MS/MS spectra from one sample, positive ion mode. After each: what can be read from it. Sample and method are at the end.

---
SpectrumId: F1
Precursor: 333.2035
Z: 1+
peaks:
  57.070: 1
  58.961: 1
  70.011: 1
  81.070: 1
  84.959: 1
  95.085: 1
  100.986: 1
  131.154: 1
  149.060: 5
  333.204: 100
Tentative composition C20H29O4+. This scan alone may not settle the call. Confidence 0.59. RT 317 s.
Peak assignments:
  57.070 = C4H9+
  81.070 = C6H9+
  95.085 = C7H11+
  100.986 = C3HO4+
  149.060 = C9H9O2+
  333.204 = precursor

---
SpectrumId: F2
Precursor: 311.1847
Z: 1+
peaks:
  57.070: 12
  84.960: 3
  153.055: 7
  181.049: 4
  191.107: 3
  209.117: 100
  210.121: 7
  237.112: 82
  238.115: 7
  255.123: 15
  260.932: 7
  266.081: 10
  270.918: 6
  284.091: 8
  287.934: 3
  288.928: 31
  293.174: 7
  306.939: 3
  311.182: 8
Tentative composition C17H27O5+. Confidence 0.58. RT 314 s.
Peak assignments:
  57.070 = C4H9+
  153.055 = C8H9O3+
  209.117 = C12H17O3+
  237.112 = C13H17O4+ loss of C4H10O
  255.123 = C13H19O5+ loss of C4H8
  293.174 = C17H25O4+ loss of H2O
  311.182 = precursor

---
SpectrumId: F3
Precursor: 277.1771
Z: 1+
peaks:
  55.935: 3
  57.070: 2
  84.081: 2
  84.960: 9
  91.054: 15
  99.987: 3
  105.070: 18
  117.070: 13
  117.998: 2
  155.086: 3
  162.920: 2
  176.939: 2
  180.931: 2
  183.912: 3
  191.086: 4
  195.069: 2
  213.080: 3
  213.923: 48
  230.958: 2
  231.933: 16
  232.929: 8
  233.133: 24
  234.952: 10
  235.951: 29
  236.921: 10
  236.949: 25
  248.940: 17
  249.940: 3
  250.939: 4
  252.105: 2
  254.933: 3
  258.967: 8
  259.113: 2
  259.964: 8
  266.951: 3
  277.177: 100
Tentative composition C15H26NaO3+. This scan alone may not settle the call. Some main peaks are unassigned, so the spectrum may be mixed. RT 314 s.

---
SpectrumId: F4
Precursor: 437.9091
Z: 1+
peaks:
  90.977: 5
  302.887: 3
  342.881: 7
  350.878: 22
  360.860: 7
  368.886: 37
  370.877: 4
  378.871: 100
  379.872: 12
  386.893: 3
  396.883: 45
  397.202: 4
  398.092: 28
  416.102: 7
Likely inorganic or metal-containing ion. Confidence 0.80. RT 323 s.

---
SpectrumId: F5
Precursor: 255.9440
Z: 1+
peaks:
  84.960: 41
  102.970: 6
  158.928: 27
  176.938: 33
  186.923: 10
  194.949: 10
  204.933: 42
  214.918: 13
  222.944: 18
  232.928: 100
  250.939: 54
Likely inorganic or metal-containing ion. Confidence 0.80. RT 314 s.

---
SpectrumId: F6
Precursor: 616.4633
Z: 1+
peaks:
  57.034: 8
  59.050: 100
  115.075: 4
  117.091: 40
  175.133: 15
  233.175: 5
[M+NH4]+ of C30H62O11, probably PPG (10), CC(O)COC(C)COC(C)COC(C)COC(C)COC(C)COC(C)COC(C)COC(C)COC(C)CO. Confidence 0.81. RT 313 s.
Peak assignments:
  57.034 = C3H5O+
  59.050 = C3H7O+
  115.075 = C6H11O2+
  117.091 = C6H13O2+
  175.133 = C9H19O3+
  233.175 = C12H25O4+
Candidates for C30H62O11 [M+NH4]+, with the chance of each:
  PPG (10), CC(O)COC(C)COC(C)COC(C)COC(C)COC(C)COC(C)COC(C)COC(C)COC(C)CO (0.81)
  CC(O)COC(C)COC(C)COC(C)COC(C)COCC(C)OCC(C)OCC(C)OCC(C)OCC(C)O (0.06)
  something else (0.13)

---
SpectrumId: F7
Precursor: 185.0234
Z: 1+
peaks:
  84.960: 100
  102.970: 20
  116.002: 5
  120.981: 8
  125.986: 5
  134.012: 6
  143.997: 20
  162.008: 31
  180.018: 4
Likely calcium adduct ion: CaC5H9N2O3+. Confidence 0.93. RT 318 s.

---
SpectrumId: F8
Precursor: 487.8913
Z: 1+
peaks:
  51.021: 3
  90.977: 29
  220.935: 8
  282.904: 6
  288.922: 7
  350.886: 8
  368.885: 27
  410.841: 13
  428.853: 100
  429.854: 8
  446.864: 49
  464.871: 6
Likely inorganic or metal-containing ion. Confidence 0.80. RT 312 s.

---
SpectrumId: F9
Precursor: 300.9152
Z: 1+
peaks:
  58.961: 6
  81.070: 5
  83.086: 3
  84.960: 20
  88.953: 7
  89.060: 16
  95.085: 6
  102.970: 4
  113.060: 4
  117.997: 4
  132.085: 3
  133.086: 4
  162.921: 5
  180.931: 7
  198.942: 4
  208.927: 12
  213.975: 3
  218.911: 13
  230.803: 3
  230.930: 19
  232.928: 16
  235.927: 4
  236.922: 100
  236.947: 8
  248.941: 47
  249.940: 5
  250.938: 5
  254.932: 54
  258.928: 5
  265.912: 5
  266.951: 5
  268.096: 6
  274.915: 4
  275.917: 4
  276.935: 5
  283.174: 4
Likely inorganic or metal-containing ion. Confidence 0.80. RT 317 s.

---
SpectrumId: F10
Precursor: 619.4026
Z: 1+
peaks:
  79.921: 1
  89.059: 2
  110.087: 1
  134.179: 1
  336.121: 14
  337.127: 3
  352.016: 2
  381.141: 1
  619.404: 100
Ion formula C30H60NaO11+; adduct and structure open. This ion alone may not settle the call. RT 324 s.

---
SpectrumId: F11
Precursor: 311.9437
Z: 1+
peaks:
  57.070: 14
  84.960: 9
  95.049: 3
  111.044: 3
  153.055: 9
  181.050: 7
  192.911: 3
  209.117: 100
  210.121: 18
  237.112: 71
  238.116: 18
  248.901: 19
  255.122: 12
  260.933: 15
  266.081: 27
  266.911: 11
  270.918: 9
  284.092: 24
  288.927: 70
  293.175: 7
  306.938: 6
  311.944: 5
Likely inorganic or metal-containing ion. This scan alone may not settle the call. Confidence 0.75. RT 312 s.

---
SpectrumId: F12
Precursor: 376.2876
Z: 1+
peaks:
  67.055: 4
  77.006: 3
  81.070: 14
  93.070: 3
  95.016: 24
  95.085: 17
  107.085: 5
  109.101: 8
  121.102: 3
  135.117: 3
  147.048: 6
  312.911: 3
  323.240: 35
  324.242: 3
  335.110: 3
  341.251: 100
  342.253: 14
Neutral losses: H2O + NH3 to 341.251. Candidate ion formulas, none certain: C20H42NO3S+ (79% of fragment height). Top candidate: [M+H]+ of C20H41NO3S. If C20H42NO3S+: fragments: 341.251 C20H37O2S+, 323.240 C20H35OS+, 147.048 C6H11O2S+, 109.101 C8H13+, 107.085 C8H11+, 95.085 C7H11+, 95.016 C2H7O2S+, 81.070 C6H9+. RT 312 s.

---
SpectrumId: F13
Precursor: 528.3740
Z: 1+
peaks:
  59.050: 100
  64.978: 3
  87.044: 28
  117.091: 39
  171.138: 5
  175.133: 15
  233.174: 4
Likely formula C25H50O10 ([M+NH4]+, ion C25H54NO10+). Confidence 0.82. RT 318 s.
Peak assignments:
  59.050 = C3H7O+
  87.044 = C4H7O2+
  117.091 = C6H13O2+
  171.138 = C10H19O2+
  175.133 = C9H19O3+

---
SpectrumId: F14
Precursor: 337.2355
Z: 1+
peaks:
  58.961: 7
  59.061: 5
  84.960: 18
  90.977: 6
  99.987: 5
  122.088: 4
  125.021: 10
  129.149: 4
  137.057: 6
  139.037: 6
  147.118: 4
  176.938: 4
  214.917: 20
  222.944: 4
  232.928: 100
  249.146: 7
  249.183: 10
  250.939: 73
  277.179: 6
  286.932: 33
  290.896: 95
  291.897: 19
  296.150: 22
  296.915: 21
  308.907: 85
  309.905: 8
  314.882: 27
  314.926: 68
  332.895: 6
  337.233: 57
Tentative composition C18H34NaO4+. This scan alone may not settle the call. Some main peaks are unassigned, so the spectrum may be mixed. RT 318 s.

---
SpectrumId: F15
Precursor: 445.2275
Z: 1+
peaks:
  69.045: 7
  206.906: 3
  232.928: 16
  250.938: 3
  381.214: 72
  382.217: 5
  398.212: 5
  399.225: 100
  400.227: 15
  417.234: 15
Neutral losses: CO to 417.234, CH2O2 to 399.225, CH2O2 + H2O to 381.214. By mass alone: 69.045 C3H5N2+. RT 316 s.

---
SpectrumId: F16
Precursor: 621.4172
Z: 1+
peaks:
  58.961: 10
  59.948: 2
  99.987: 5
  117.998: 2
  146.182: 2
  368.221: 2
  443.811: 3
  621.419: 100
Tentative composition C30H62NaO11+. This scan alone may not settle the call. RT 312 s.

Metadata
Instrument: Q Exactive
Study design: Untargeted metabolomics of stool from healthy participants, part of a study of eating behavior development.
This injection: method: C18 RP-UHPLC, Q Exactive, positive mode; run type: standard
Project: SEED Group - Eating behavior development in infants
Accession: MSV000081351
